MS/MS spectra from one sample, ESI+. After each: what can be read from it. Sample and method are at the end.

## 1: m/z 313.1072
107.049=11 "C7H7O+"
120.082=8
173.058=7
179.084=4
207.081=13 "C15H11O+"
210.067=6
221.097=26 "C16H13O+ (C2H4O4 lost)"
225.091=41 "C15H13O2+ (C3H4O3 lost)"
226.095=6
239.107=6 "C16H15O2+ (C2H2O3 lost)"
249.091=55 "C17H13O2+ (CH2O2 + H2O lost)"
250.093=9
253.090=5
267.102=100 "C17H15O3+ (CH2O2 lost)"
268.106=18
271.097=4 "C16H15O4+ (C2H2O lost)"
277.085=15
295.097=27 "C18H15O4+ (H2O lost)"
Annotation: Ion C18H17O5+, likely [M+H]+ of C18H16O5; structure open. Estimated probability 0.88. Elutes at 263 s.

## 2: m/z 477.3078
72.082=30
84.080=13 "C5H10N+"
86.097=60 "C5H12N+"
102.056=12 "C4H8NO2+"
120.080=65
136.075=27
166.086=29 "C9H12NO2+"
169.135=12
171.150=12 "C9H19N2O+"
173.130=20
180.100=18
185.164=100
201.122=15
213.161=71 "C11H21N2O2+"
219.148=11
265.154=27
279.168=16 "C10H23N4O5+"
475.276=11
Annotation: Ion C25H41N4O5+, likely [M+H]+ of C25H40N4O5; structure open. Estimated probability 0.89. Elutes at 267 s.
Possible structures for C25H40N4O5 [M+H]+ (probability): 0.10 CC(C)CC(N)C(=O)NC(C(=O)NC(C(=O)NC(Cc1ccccc1)C(=O)O)C(C)C)C(C)C (in silico); 0.04 CCC(C)C(N)C(=O)NC(C(=O)NC(C(=O)NC(Cc1ccccc1)C(=O)O)C(C)C)C(C)C (in silico); 0.03 CC(C)CC(NC(=O)C(N)C(C)C)C(=O)NC(C(=O)NC(Cc1ccccc1)C(=O)O)C(C)C (in silico); 0.83 none of these

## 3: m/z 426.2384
86.096=36 "C5H12N+"
87.102=6
103.054=6 "C8H7+"
110.073=13
120.081=100
121.084=9
130.065=6 "C9H8N+"
136.074=10
143.118=12 "C7H15N2O+"
152.071=9 "C8H10NO2+"
159.094=8
166.089=12
171.122=7
233.166=23 "C14H21N2O+"
237.141=6
313.155=14 "C18H21N2O3+"
424.234=7
424.269=10
Annotation: Tentatively Leu-Phe-Phe, CC(C)CC(N)C(=O)NC(Cc1ccccc1)C(=O)NC(Cc1ccccc1)C(=O)O or a related isomer (C24H31N3O4, [M+H]+). Estimated probability 0.51. Elutes at 270 s.
Possible structures for C24H31N3O4 [M+H]+ (probability): 0.15 Leu-Phe-Phe, CC(C)CC(N)C(=O)NC(Cc1ccccc1)C(=O)NC(Cc1ccccc1)C(=O)O; 0.06 Phe-Leu-Phe, CC(C)CC(NC(=O)C(N)Cc1ccccc1)C(=O)NC(Cc1ccccc1)C(=O)O; 0.03 Ile-Phe-Phe, CCC(C)C(N)C(=O)NC(Cc1ccccc1)C(=O)NC(Cc1ccccc1)C(=O)O; 0.76 none of these

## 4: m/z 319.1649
106.066=8 "C7H8N+"
120.081=6
121.084=9
124.076=5 "C7H10NO+"
126.091=5 "C7H12NO+"
132.083=6
134.061=22 "C8H8NO+"
135.069=7
136.077=15 "C8H10NO+"
148.075=100 "C9H10NO+"
149.078=7
166.085=59
167.090=6
176.073=14
194.081=54 "C10H12NO3+"
195.087=9
231.148=6
258.109=6
Annotation: Ion C17H23N2O4+, likely [M+H]+ of C17H22N2O4; structure open. Estimated probability 0.87. Elutes at 271 s.

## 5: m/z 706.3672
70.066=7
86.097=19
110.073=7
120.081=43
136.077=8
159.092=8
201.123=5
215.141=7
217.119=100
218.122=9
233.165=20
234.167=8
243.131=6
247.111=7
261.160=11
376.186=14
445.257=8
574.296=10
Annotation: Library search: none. No confident formula. Fragments with one fitting formula: 159.092 C10H11N2+, 86.097 C5H12N+, 70.066 C4H8N+. Possible markers: 86.097 (leucine or isoleucine immonium). Elutes at 274 s.

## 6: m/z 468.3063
86.098=20
110.072=56 "C5H8N3+"
120.082=24
156.077=100 "C6H10N3O2+"
157.078=7
159.091=8 "C10H11N2+"
166.086=7 "C9H12NO2+"
188.072=6 "C11H10NO2+"
199.183=14
227.177=9 "C12H23N2O2+"
245.186=6 "C12H25N2O3+"
285.158=7
344.171=8
345.180=19
465.202=10
466.196=6
466.291=26
468.307=45 "precursor"
Annotation: Ion formula probably C24H42N3O6+. This scan alone may not settle the call. Estimated probability 0.73. Elutes at 274 s.
Possible structures for C24H41N3O6 [M+H]+ (probability): 0.10 CCCCCCCCC1OOC(CCCCCCCC(=O)NC(Cc2cnc[nH]2)C(=O)O)O1 (in silico); 0.90 none of these

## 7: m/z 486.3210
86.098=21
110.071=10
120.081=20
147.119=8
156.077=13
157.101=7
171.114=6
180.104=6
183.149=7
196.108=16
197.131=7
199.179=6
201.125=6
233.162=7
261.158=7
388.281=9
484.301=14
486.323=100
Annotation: Ion formula probably C29H44NO5+. This scan alone may not settle the call. Elutes at 277 s.

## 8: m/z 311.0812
92.050=23 "C6H6N+"
108.045=38 "C6H6NO+"
154.061=11 "C6H8N3O2+"
155.069=8
156.012=38 "C6H6NO2S+"
156.077=100 "C6H10N3O2+"
157.080=6
173.058=8
218.024=8 "C6H8N3O4S+ (C6H7N lost)"
230.080=5
245.104=11 "C12H13N4O2+ (H2O2S lost)"
311.081=17 "precursor"
Annotation: [M+H]+ of C12H14N4O4S, probably Sulfadimethoxine, COc1cc(NS(=O)(=O)c2ccc(N)cc2)nc(OC)n1. Likely class: Benzene and substituted derivatives. Estimated probability 0.79. Elutes at 277 s.
Possible structures for C12H14N4O4S [M+H]+ (probability): 0.79 Sulfadimethoxine, COc1cc(NS(=O)(=O)c2ccc(N)cc2)nc(OC)n1; 0.09 sulphamoprine, COc1cc(OC)nc(NS(=O)(=O)c2ccc(N)cc2)n1; 0.05 Sulfadoxine, COc1ncnc(NS(=O)(=O)c2ccc(N)cc2)c1OC; 0.07 none of these

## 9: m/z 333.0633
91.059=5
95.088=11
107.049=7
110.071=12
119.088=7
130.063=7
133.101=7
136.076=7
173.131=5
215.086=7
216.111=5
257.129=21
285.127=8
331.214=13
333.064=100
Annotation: Ion formula C12H14N4NaO4S+; adduct and structure open. This ion alone may not settle the call. Elutes at 277 s.

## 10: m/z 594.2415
86.096=18 "C5H12N+"
120.080=12
126.022=21 "C2H8NO3S+"
201.122=12
208.064=32 "C7H14NO4S+"
227.145=17
253.161=9
317.227=15 "C24H29+"
335.237=84 "C24H31O+"
336.242=20
344.173=10
353.248=30 "C24H33O2+"
460.253=71 "C22H38NO9+"
461.253=16
462.256=9
478.261=100
479.269=38 "C23H43O8S+"
592.326=10
Annotation: Ion C26H44NO10S2+, likely [M+H]+ of C26H43NO10S2; structure open. Likely class: Steroids and steroid derivatives. Estimated probability 0.83. Elutes at 280 s.
Possible structures for C26H43NO10S2 [M+H]+ (probability): 0.04 CC(CCC(=O)NCCS(=O)(=O)O)C1CCC2C3C(=O)CC4CC(OS(=O)(=O)O)CCC4(C)C3CC(O)C12C (in silico); 0.03 CC(CCC(=O)NCCS(=O)(=O)O)C1CCC2C3C(OS(=O)(=O)O)CC4CC(=O)CCC4(C)C3CC(O)C12C (in silico); 0.03 CC(CCC(=O)NCCS(=O)(=O)O)C1CCC2C3C(O)CC4CC(=O)CCC4(C)C3CC(OS(=O)(=O)O)C12C (in silico); 0.90 none of these

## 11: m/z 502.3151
86.097=9 "C5H12N+"
109.063=5 "C5H10NaO+"
110.069=5
119.088=6
120.082=13
149.134=6
159.117=5 "C12H15+"
171.116=6 "C13H15+"
180.103=6 "C10H14NO2+"
187.149=6 "C14H19+"
197.133=6 "C15H17+"
463.272=12
484.306=43 "C27H43NNaO5+ (H2O lost)"
485.312=15
486.310=5
500.281=10
500.340=11
502.318=100 "precursor"
Annotation: Ion formula probably C27H45NNaO6+. Estimated probability 0.79. Elutes at 283 s.

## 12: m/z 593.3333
337.252=6 "C24H33O+"
343.166=73 "C19H23N2O4+"
344.173=100 "C19H24N2O4+•"
345.176=22
462.268=13 "C32H34N2O+•"
468.250=22 "C26H34N3O5+"
469.256=19
470.262=6
591.318=6
593.334=41 "precursor"
Annotation: Ion C33H45N4O6+, likely [M+H]+ of C33H44N4O6; structure open. Likely class: Tetrapyrroles and derivatives. Estimated probability 0.87. Elutes at 285 s.
Possible structures for C33H44N4O6 [M+H]+ (probability): 0.12 CCC1=C(C)C(=O)NC1CC1=NC(=Cc2[nH]c(CC3NC(=O)C(CC)C3C)c(C)c2CCC(=O)O)C(CCC(=O)O)=C1C (in silico); 0.04 CCC=C(C)C(Cc1[nH]c(C=C2N=C(CC3NC(=O)C(C)=C3CC)C(C)=C2CCC(=O)O)c(CCC(=O)O)c1C)NC=O; 0.84 none of these

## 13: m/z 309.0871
92.050=4 "C6H6N+"
108.045=9 "C6H6NO+"
156.012=10
156.077=22
205.076=4 "C14H9N2+"
206.084=20 "C14H10N2+•"
207.091=8 "C14H11N2+"
234.080=4
235.087=9 "C15H11N2O+ (C2H2O3 lost)"
263.082=100 "C16H11N2O2+ (CH2O2 lost)"
264.085=14
281.093=11 "C16H13N2O3+ (CO lost)"
309.088=5 "precursor"
Annotation: [M+H]+ of C17H12N2O4, probably Flazin, O=C(O)c1cc2c([nH]c3ccccc32)c(-c2ccc(CO)o2)n1. Likely class: Harmala alkaloids. Estimated probability 0.80. Elutes at 286 s.
Possible structures for C17H12N2O4 [M+H]+ (probability): 0.80 Flazin, O=C(O)c1cc2c([nH]c3ccccc32)c(-c2ccc(CO)o2)n1; 0.20 none of these

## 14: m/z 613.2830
86.095=9
126.021=8
148.005=9
208.064=7 "C7H14NO4S+"
227.176=7 "C12H23N2O2+"
229.155=10 "C11H21N2O3+"
319.242=7
337.254=29
338.259=8
462.269=100 "C22H40NO9+"
463.274=29
464.272=8
480.279=20
484.247=14
498.288=11
502.259=16 "C25H42O8S+•"
520.270=13 "C25H44O9S+•"
536.235=15 "C24H42NO8S2+ (C2H7NO2 lost)"
Annotation: Ion formula probably C26H49N2O10S2+. Estimated probability 0.71. Elutes at 289 s.
Possible structures for C26H45NO10S2 [M+NH4]+ (probability): 0.42 3-Sulfocholyltaurine, CC(CCC(=O)NCCS(=O)(=O)O)C1CCC2C3C(O)CC4CC(OS(=O)(=O)O)CCC4(C)C3CC(O)C12C; 0.06 CC(CCC(=O)NCCS(=O)(=O)O)C1CCC2C3C(OS(=O)(=O)O)CC4CC(O)CCC4(C)C3CC(O)C12C; 0.52 none of these

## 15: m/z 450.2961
86.097=6 "C5H12N+"
110.072=35 "C5H8N3+"
111.075=4
112.085=4
119.084=3
120.081=6
126.092=3 "C7H12NO+"
136.060=6
137.059=4 "C6H7N3O+•"
156.078=24
173.096=3 "C12H13O+"
369.064=5
387.075=5
404.292=20 "C23H38N3O3+ (CH2O2 lost)"
405.290=9
406.302=3
448.289=6
450.297=100 "precursor"
Annotation: Ion C24H40N3O5+, likely [M+H]+ of C24H39N3O5; structure open. Likely class: Carboxylic acids and derivatives. Estimated probability 0.78. Elutes at 291 s.

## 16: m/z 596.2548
126.022=15 "C2H8NO3S+"
208.064=15 "C7H14NO4S+"
227.144=13 "C16H19O+"
319.243=15 "C24H31+"
337.253=48 "C24H33O+"
338.256=12
343.165=34
344.173=78
345.177=22
462.267=100
463.270=30
464.268=7 "C22H42NO7S+"
468.249=14
469.257=14
470.264=16
480.277=9
593.334=28
594.338=15
Annotation: Tentatively 3-Sulfocholyltaurine, CC(CCC(=O)NCCS(=O)(=O)O)C1CCC2C3C(O)CC4CC(OS(=O)(=O)O)CCC4(C)C3CC(O)C12C or a related isomer (C26H45NO10S2, [M+H]+). Likely class: Steroids and steroid derivatives. Estimated probability 0.52. Elutes at 292 s.
Possible structures for C26H45NO10S2 [M+H]+ (probability): 0.42 3-Sulfocholyltaurine, CC(CCC(=O)NCCS(=O)(=O)O)C1CCC2C3C(O)CC4CC(OS(=O)(=O)O)CCC4(C)C3CC(O)C12C; 0.06 CC(CCC(=O)NCCS(=O)(=O)O)C1CCC2C3C(OS(=O)(=O)O)CC4CC(O)CCC4(C)C3CC(O)C12C; 0.52 none of these

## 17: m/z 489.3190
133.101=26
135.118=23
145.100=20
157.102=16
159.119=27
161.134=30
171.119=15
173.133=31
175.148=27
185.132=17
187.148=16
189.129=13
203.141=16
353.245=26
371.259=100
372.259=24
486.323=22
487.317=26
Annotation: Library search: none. No confident formula. Fragments with one fitting formula: 173.133 C13H17+, 157.102 C12H13+, 135.118 C10H15+, 133.101 C10H13+. Elutes at 309 s.

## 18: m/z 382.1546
182.050=100 "C6H8N5S+"
183.055=7
194.050=31 "C7H8N5S+"
250.113=83 "C11H16N5S+"
251.116=11
382.155=10 "precursor"
Annotation: [M+H]+ of C16H23N5O4S, probably CSc1nc(NCC=C(C)C)c2ncn(C3OC(CO)C(O)C3O)c2n1. Estimated probability 0.75. Elutes at 310 s.
Possible structures for C16H23N5O4S [M+H]+ (probability): 0.75 CSc1nc(NCC=C(C)C)c2ncn(C3OC(CO)C(O)C3O)c2n1; 0.25 none of these

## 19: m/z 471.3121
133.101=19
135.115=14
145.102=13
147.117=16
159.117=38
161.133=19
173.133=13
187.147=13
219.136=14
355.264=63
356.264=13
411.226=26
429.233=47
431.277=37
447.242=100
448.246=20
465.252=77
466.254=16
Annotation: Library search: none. No confident formula. Fragments with one fitting formula: 173.133 C13H17+, 161.133 C12H17+, 159.117 C12H15+, 147.117 C11H15+, 145.102 C11H13+, 133.101 C10H13+. Elutes at 322 s.

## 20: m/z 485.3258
95.086=30 "C7H11+"
107.085=35 "C8H11+"
109.102=32 "C8H13+"
111.080=50 "C7H11O+"
119.085=31 "C9H11+"
121.101=33 "C9H13+"
133.101=36 "C10H13+"
145.100=41
147.117=34 "C11H15+"
159.117=50 "C12H15+"
161.133=63 "C12H17+"
173.133=100 "C13H17+"
175.148=45 "C13H19+"
187.150=58
189.165=37
201.164=67 "C15H21+"
219.137=53
467.317=28 "C30H43O4+ (H2O lost)"
Annotation: Ion C30H45O5+, likely [M+H]+ of C30H44O5; structure open. Likely class: Prenol lipids. Estimated probability 0.82. Elutes at 333 s.

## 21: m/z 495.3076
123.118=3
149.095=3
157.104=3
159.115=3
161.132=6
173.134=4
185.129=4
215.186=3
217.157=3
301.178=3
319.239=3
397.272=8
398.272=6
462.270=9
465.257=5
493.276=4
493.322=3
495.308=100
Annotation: Ion formula C29H44NaO5+; adduct and structure open. This ion alone may not settle the call. Elutes at 345 s.

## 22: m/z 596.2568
126.022=19 "C2H8NO3S+"
180.103=35 "C10H14NO2+"
199.147=8
208.063=13
227.145=19
227.182=8
303.171=17
319.242=23 "C24H31+"
337.253=57 "C24H33O+"
338.258=13
462.267=100
463.271=26
464.273=9
529.282=9
531.296=15
547.296=11
549.310=10
577.306=9
Annotation: Tentatively 3-Sulfocholyltaurine, CC(CCC(=O)NCCS(=O)(=O)O)C1CCC2C3C(O)CC4CC(OS(=O)(=O)O)CCC4(C)C3CC(O)C12C or a related isomer (C26H45NO10S2, [M+H]+). Likely class: Steroids and steroid derivatives. This scan alone may not settle the call. Estimated probability 0.52. Elutes at 353 s.
Possible structures for C26H45NO10S2 [M+H]+ (probability): 0.32 3-Sulfocholyltaurine, CC(CCC(=O)NCCS(=O)(=O)O)C1CCC2C3C(O)CC4CC(OS(=O)(=O)O)CCC4(C)C3CC(O)C12C; 0.11 CC(CCC(=O)NCCS(=O)(=O)O)C1CCC2C3C(OS(=O)(=O)O)CC4CC(O)CCC4(C)C3CC(O)C12C; 0.05 CC(CCC(=O)NCCS(=O)(=O)O)C1CCC2C3C(OS(=O)(=O)O)C(O)C4CC(O)CCC4(C)C3CCC12C; 0.52 none of these

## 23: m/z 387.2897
105.071=26
107.086=25 "C8H11+"
119.086=25 "C9H11+"
133.101=46 "C10H13+"
135.116=35 "C10H15+"
145.102=31 "C11H13+"
147.117=56 "C11H15+"
149.133=28 "C11H17+"
159.118=100 "C12H15+"
161.133=72 "C12H17+"
173.134=39 "C13H17+"
175.148=24 "C13H19+"
177.128=29 "C12H17O+"
185.133=25 "C14H17+"
199.148=32 "C15H19+"
213.164=39 "C16H21+"
337.253=31 "C24H33O+ (CH6O2 lost)"
369.279=90 "C25H37O2+ (H2O lost)"
Annotation: [M+H-2H2O]+ of C25H42O5; probably COC(=O)CCC(C)C1CCC2C3C(O)C(O)C4CC(O)CCC4(C)C3CCC12C or a near isomer. Likely class: Steroids and steroid derivatives. Estimated probability 0.84. Elutes at 366 s.
Possible structures (probability): 0.23 COC(=O)CCC(C)C1CCC2C3C(O)C(O)C4CC(O)CCC4(C)C3CCC12C as [M+H-2H2O]+; 0.08 COC(=O)CCC(C)C1CCC2C3C(O)CC4(O)CC(O)CCC4(C)C3CCC12C as [M+H-2H2O]+; 0.04 COC(=O)CCC(C)C1CCC2C3CC(=O)C4CC(O)CCC4(C)C3CCC12C as [M+H-H2O]+; 0.65 none of these

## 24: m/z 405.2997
105.069=23 "C8H9+"
107.086=38 "C8H11+"
119.085=22 "C9H11+"
121.102=25 "C9H13+"
133.101=40 "C10H13+"
135.117=29 "C10H15+"
145.102=27 "C11H13+"
147.117=51 "C11H15+"
149.134=22
159.119=61
161.132=47 "C12H17+"
173.134=30 "C13H17+"
177.128=33 "C12H17O+"
213.164=37 "C16H21+"
319.245=24
337.253=37 "C24H33O+ (CH8O3 lost)"
369.279=100 "C25H37O2+ (2 H2O lost)"
370.284=32
Annotation: [M+H]+ of C25H40O4; probably COC(=O)CCC(C)C1CCC2C3CC(=O)C4CC(O)CCC4(C)C3CCC12C or a near isomer. Likely class: Steroids and steroid derivatives. Estimated probability 0.84. Elutes at 367 s.
Possible structures for C25H40O4 [M+H]+ (probability): 0.24 COC(=O)CCC(C)C1CCC2C3C(=O)CC4CC(O)CCC4(C)C3CCC12C; 0.08 COC(=O)CCC(C)C1CCC2C3CC(=O)C4CC(O)CCC4(C)C3CCC12C; 0.68 none of these

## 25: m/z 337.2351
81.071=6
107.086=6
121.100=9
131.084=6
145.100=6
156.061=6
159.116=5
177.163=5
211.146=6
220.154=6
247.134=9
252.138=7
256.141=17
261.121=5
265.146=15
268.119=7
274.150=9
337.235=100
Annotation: Ion formula C18H34NaO4+; adduct and structure open. This ion alone may not settle the call. Elutes at 369 s.

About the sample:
Species: Mus musculus
Acquired on: maXis
Preparation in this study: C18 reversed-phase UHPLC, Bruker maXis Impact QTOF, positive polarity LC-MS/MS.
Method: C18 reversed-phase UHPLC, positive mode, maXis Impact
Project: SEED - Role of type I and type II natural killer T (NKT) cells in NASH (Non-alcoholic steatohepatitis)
